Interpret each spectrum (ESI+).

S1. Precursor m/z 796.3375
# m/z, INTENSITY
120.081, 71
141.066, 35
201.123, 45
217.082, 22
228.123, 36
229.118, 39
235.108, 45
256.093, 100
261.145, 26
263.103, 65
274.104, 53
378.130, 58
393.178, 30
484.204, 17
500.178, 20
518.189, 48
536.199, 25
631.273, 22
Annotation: By mass alone: 141.066 C6H9N2O2+, 120.081 C8H10N+. Possible markers: 120.081 (phenylalanine immonium). RT 3.2 min.

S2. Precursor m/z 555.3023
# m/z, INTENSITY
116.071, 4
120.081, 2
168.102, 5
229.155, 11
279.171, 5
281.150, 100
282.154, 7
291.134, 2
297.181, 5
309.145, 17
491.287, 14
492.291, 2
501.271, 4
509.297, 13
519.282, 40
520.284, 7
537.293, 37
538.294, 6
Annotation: Mass differences fit H2O to 537.293, 2 H2O to 519.282, CH2O2 to 509.297, CH2O2 + H2O to 491.287. Ranked ion formulas (unconfirmed): C26H43N4O9+ (87% of fragment height). The first would be C26H42N4O9 as [M+H]+. If C26H43N4O9+: fragments: 537.293 C26H41N4O8+, 519.282 C26H39N4O7+, 509.297 C25H41N4O7+, 491.287 C25H39N4O6+, 309.145 C15H21N2O5+, 297.181 C15H25N2O4+, 281.150 C14H21N2O4+, 279.171 C15H23N2O3+, 229.155 C11H21N2O3+, 168.102 C9H14NO2+. RT 3.5 min.

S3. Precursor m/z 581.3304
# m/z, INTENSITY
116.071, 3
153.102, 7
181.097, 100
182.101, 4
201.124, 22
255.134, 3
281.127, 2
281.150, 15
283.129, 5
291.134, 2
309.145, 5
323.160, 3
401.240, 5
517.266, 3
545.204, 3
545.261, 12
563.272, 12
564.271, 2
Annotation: By mass alone: 153.102 C8H13N2O+. Ranked ion formulas (unconfirmed): C27H45N6O8+ (81% of fragment height). RT 3.2 min.

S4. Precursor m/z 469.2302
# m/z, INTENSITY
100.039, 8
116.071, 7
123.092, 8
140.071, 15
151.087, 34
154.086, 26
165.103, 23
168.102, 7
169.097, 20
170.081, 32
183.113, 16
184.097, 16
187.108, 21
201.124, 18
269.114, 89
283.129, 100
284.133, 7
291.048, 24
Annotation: By mass alone: 170.081 C8H12NO3+, 169.097 C8H13N2O2+, 168.102 C9H14NO2+, 165.103 C9H13N2O+, 154.086 C8H12NO2+, 151.087 C8H11N2O+, 140.071 C7H10NO2+, 123.092 C7H11N2+, 116.071 C5H10NO2+, 100.039 C4H6NO2+. RT 3.2 min.

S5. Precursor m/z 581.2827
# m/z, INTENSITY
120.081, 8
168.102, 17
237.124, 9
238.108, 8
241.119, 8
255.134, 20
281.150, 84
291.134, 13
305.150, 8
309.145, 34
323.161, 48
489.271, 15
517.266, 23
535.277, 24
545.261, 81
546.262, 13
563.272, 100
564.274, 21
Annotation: Mass differences fit H2O to 563.272, 2 H2O to 545.261, CH2O2 to 535.277, CH2O2 + H2O to 517.266. By mass alone: 168.102 C9H14NO2+, 120.081 C8H10N+. Ranked ion formulas (unconfirmed): C27H41N4O10+ (91% of fragment height). RT 3.2 min.

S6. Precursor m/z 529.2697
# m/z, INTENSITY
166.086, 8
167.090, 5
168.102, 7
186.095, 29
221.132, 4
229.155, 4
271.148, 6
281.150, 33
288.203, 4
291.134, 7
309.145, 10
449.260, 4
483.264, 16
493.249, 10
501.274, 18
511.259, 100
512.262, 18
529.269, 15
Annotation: Mass differences fit H2O to 511.259, CO to 501.274, 2 H2O to 493.249, CH2O2 to 483.264. Ranked ion formulas (unconfirmed): C24H41N4O7S+ (88% of fragment height). The first would be C24H40N4O7S as [M+H]+. If C24H41N4O7S+: fragment formulas: 511.259 C24H39N4O6S+, 501.274 C23H41N4O6S+, 493.249 C24H37N4O5S+, 483.264 C23H39N4O5S+, 309.145 C15H21N2O5+, 291.134 C15H19N2O4+, 281.150 C14H21N2O4+, 186.095 C9H16NOS+, 168.102 C9H14NO2+, 167.090 C10H15S+, 166.086 C9H12NO2+. RT 3.4 min.

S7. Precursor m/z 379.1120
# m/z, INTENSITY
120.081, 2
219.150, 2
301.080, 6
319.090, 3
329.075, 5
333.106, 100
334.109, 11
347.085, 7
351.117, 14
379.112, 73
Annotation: Mass differences fit CO to 351.117, CH2O2 to 333.106. Ranked ion formulas (unconfirmed): C21H19N2O3S+ (80% of fragment height). RT 3.2 min.

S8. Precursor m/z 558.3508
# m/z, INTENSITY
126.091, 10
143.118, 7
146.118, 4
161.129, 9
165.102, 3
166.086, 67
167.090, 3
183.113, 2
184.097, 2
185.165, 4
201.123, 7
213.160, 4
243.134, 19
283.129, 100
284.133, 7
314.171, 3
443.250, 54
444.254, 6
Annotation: C26H48N5O8+; most likely C26H47N5O8 as [M+H]+. No structure assigned. A better scan would help confirm this. Estimated probability 0.85. RT 3.4 min.
Fragment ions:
126.091: C7H12NO+
143.118: C7H15N2O+
161.129: C7H17N2O2+
166.086: C9H12NO2+
201.123: C9H17N2O3+
243.134: C11H19N2O4+
283.129: C13H19N2O5+
443.250: C20H35N4O7+

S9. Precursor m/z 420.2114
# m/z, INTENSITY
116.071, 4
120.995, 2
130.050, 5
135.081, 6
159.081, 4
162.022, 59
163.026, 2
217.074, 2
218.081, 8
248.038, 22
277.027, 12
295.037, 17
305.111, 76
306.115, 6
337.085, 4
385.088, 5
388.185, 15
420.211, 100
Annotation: Mass differences fit CH4O to 388.185. By mass alone: 135.081 C9H11O+, 130.050 C5H8NO3+, 116.071 C5H10NO2+. RT 3.6 min.

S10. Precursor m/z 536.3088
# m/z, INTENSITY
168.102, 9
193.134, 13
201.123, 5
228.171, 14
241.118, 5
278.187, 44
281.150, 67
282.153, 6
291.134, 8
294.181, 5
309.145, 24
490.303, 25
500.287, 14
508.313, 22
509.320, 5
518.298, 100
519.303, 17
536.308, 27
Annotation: Ion formula probably C26H42N5O7+. Another ion of the same compound would help confirm this. Estimated probability 0.66. RT 3.5 min.
Fragment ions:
168.102: C9H14NO2+
193.134: C11H17N2O+
201.123: C9H17N2O3+
228.171: C11H22N3O2+
241.118: C11H17N2O4+
278.187: C15H24N3O2+
281.150: C14H21N2O4+
291.134: C15H19N2O4+
294.181: C15H24N3O3+
309.145: C15H21N2O5+
490.303: C25H40N5O5+
500.287: C26H38N5O5+
508.313: C25H42N5O6+
518.298: C26H40N5O6+
536.308: C26H42N5O7+ (precursor)

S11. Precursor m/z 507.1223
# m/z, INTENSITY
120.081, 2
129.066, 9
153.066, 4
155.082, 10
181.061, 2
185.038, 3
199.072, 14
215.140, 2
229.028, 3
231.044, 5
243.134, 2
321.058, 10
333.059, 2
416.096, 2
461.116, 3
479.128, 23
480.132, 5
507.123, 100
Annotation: Mass differences fit CO to 479.128, CH2O2 to 461.116. Ranked ion formulas (unconfirmed): C26H23N2O7S+ (92% of fragment height); C20H24N2NaO12+ (87% of fragment height). The first would be C26H22N2O7S as [M+H]+. If C26H23N2O7S+: main product ions: 479.128 C25H23N2O6S+, 461.116 C25H21N2O5S+, 416.096 C24H18NO4S+, 333.059 C20H13O3S+, 321.058 C19H13O3S+, 199.072 C8H11N2O4+, 181.061 C8H9N2O3+, 155.082 C7H11N2O2+, 153.066 C7H9N2O2+, 129.066 C5H9N2O2+, 120.081 C8H10N+. RT 3.4 min.

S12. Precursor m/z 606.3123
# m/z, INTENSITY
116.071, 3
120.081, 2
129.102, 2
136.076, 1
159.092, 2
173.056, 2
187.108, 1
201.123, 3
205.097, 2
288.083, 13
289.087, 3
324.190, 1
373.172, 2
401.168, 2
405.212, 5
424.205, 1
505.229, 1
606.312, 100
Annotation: Ion formula probably C27H45N5NaO9+. Another ion of the same compound would help confirm this. Estimated probability 0.71. RT 3.2 min.
Fragment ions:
116.071: C5H10NO2+
120.081: C8H10N+
129.102: C6H13N2O+
136.076: C8H10NO+
159.092: C10H11N2+
173.056: C6H9N2O4+
187.108: C8H15N2O3+
201.123: C9H17N2O3+
205.097: C11H13N2O2+
288.083: C10H14N3O7+
324.190: C14H27N3NaO4+
373.172: C15H25N4O7+
505.229: C24H33N4O8+
606.312: C27H45N5NaO9+ (precursor)

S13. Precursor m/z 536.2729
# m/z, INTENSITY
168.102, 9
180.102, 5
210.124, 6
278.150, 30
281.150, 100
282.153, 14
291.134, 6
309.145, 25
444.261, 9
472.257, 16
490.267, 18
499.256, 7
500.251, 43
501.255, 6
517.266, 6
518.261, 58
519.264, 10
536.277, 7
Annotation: Mass differences fit H2O to 518.261, 2 H2O to 500.251, CH2O2 to 490.267, CH2O2 + H2O to 472.257. By mass alone: 168.102 C9H14NO2+. RT 3.2 min.

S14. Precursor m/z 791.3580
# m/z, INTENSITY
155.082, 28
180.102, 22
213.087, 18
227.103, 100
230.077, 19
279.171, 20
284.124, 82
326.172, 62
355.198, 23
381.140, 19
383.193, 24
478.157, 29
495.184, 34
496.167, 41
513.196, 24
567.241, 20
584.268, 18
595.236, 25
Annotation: By mass alone: 155.082 C7H11N2O2+. RT 3.3 min.

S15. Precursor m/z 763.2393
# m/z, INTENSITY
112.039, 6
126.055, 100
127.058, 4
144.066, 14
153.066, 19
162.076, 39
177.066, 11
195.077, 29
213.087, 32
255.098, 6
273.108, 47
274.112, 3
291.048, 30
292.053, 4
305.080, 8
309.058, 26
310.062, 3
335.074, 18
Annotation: By mass alone: 162.076 C6H12NO4+, 153.066 C7H9N2O2+, 144.066 C6H10NO3+, 126.055 C6H8NO2+, 112.039 C5H6NO2+. RT 3.3 min.

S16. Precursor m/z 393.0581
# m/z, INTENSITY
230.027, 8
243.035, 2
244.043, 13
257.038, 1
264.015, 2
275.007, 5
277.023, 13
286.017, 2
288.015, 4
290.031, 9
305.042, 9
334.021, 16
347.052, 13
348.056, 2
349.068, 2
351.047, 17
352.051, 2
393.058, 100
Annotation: Mass differences fit C2H2O to 351.047, CO2 to 349.068, CH2O2 to 347.052. Ranked ion formulas (unconfirmed): C17H17N2O5S2+ (91% of fragment height). RT 3.3 min.

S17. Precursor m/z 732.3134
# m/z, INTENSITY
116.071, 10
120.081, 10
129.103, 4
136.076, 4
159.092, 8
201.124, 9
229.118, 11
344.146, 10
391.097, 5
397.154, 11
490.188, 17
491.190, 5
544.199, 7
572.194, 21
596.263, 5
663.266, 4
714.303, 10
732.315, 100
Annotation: Mass differences fit H2O to 714.303. By mass alone: 159.092 C10H11N2+, 136.076 C8H10NO+, 129.103 C6H13N2O+, 120.081 C8H10N+, 116.071 C5H10NO2+. Possible markers: 159.092 (tryptophan immonium), 136.076 (tyrosine immonium), 120.081 (phenylalanine immonium). RT 3.5 min.

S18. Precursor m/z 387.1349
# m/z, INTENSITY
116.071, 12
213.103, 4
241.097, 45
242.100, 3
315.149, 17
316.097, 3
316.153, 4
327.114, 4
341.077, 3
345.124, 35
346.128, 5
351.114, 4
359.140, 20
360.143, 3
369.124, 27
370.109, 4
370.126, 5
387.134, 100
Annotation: Mass differences fit H2O to 369.124, CO to 359.140, C2H2O to 345.124. Ranked ion formulas (unconfirmed): C20H20FN2O5+ (72% of fragment height); C23H19N2O4+ (76% of fragment height). The first would be C20H19FN2O5 as [M+H]+. If C20H20FN2O5+: main product ions: 370.109 C20H17FNO5+, 369.124 C20H18FN2O4+, 359.140 C19H20FN2O4+, 351.114 C20H16FN2O3+, 345.124 C18H18FN2O4+, 327.114 C18H16FN2O3+, 316.097 C20H14NO3+, 241.097 C14H13N2O2+, 116.071 C5H10NO2+. RT 3.3 min.

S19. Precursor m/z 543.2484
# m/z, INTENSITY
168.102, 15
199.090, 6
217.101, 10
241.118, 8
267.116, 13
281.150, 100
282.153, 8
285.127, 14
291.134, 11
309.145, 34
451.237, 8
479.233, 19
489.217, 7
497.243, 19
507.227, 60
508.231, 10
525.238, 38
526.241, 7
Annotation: Mass differences fit H2O to 525.238, 2 H2O to 507.227, CH2O2 to 497.243, CH2O2 + H2O to 479.233. Ranked ion formulas (unconfirmed): C24H39N4O8S+ (93% of fragment height). The first would be C24H38N4O8S as [M+H]+. If C24H39N4O8S+: fragment formulas: 525.238 C24H37N4O7S+, 507.227 C24H35N4O6S+, 497.243 C23H37N4O6S+, 489.217 C24H33N4O5S+, 479.233 C23H35N4O5S+, 309.145 C15H21N2O5+, 291.134 C15H19N2O4+, 281.150 C14H21N2O4+, 241.118 C11H17N2O4+, 199.090 C9H15N2OS+, 168.102 C9H14NO2+. RT 3.5 min.

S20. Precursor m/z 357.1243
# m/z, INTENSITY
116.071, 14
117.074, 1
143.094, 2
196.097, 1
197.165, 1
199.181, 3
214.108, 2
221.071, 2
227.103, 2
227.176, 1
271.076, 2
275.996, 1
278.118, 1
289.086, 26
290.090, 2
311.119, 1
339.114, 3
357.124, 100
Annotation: Mass differences fit H2O to 339.114. By mass alone: 116.071 C5H10NO2+. Ranked ion formulas (unconfirmed): C19H18FN2O4+ (72% of fragment height); C22H17N2O3+ (62% of fragment height). RT 3.2 min.

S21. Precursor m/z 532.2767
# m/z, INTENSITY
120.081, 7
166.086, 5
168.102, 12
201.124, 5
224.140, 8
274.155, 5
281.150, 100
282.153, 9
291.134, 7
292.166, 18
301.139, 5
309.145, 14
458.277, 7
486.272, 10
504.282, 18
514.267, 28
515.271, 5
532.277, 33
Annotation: C26H38N5O7+; most likely C26H37N5O7 as [M+H]+. No structure assigned. Estimated probability 0.84. RT 3.4 min.
Fragment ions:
120.081: C8H10N+
166.086: C9H12NO2+
168.102: C9H14NO2+
201.124: C9H17N2O3+
224.140: C11H18N3O2+
274.155: C15H20N3O2+
281.150: C14H21N2O4+
291.134: C15H19N2O4+
292.166: C15H22N3O3+
301.139: C13H21N2O6+
309.145: C15H21N2O5+
458.277: C24H36N5O4+
486.272: C25H36N5O5+
504.282: C25H38N5O6+
514.267: C26H36N5O6+
532.277: C26H38N5O7+ (precursor)

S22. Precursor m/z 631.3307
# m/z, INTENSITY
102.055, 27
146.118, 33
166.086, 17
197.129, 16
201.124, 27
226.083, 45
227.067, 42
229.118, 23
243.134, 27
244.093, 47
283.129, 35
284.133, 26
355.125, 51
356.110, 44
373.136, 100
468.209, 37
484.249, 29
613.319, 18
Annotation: Mass differences fit H2O to 613.319. By mass alone: 166.086 C9H12NO2+, 146.118 C7H16NO2+, 102.055 C4H8NO2+. RT 3.4 min.

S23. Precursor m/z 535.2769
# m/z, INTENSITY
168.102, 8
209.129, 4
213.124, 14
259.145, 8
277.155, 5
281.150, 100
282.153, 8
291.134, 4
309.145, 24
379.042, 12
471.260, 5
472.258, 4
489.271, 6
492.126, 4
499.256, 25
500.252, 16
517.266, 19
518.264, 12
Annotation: Ion formula probably C26H39N4O8+. Estimated probability 0.60. RT 3.3 min.
Fragment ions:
168.102: C9H14NO2+
209.129: C11H17N2O2+
213.124: C10H17N2O3+
259.145: C15H19N2O2+
277.155: C15H21N2O3+
281.150: C14H21N2O4+
291.134: C15H19N2O4+
309.145: C15H21N2O5+
471.260: C25H35N4O5+
489.271: C25H37N4O6+
499.256: C26H35N4O6+
517.266: C26H37N4O7+

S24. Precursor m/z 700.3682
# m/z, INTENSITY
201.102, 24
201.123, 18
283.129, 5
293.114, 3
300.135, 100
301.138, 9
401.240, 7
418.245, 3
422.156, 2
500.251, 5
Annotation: Not annotated. RT 3.6 min.

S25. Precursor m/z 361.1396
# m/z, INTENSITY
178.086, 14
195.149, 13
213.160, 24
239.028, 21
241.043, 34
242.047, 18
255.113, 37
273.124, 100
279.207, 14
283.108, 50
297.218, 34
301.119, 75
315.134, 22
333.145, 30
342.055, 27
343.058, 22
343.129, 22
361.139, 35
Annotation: C18H21N2O6+; most likely C18H20N2O6 as [M+H]+. No structure assigned. Estimated probability 0.83. RT 3.5 min.
Fragment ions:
178.086: C10H12NO2+
255.113: C15H15N2O2+
273.124: C15H17N2O3+
283.108: C16H15N2O3+
301.119: C16H17N2O4+
315.134: C17H19N2O4+
333.145: C17H21N2O5+
343.129: C18H19N2O5+
361.139: C18H21N2O6+ (precursor)

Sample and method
Organism: Streptomyces sp.
Mass spectrometer: Q Exactive
Preparation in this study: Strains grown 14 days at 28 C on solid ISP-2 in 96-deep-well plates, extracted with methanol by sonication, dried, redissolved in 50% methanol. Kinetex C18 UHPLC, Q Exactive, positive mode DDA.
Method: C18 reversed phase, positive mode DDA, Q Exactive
Time: 14 days
Extract: methanol
Material: culture extract
Medium: ISP-2 agar
Study: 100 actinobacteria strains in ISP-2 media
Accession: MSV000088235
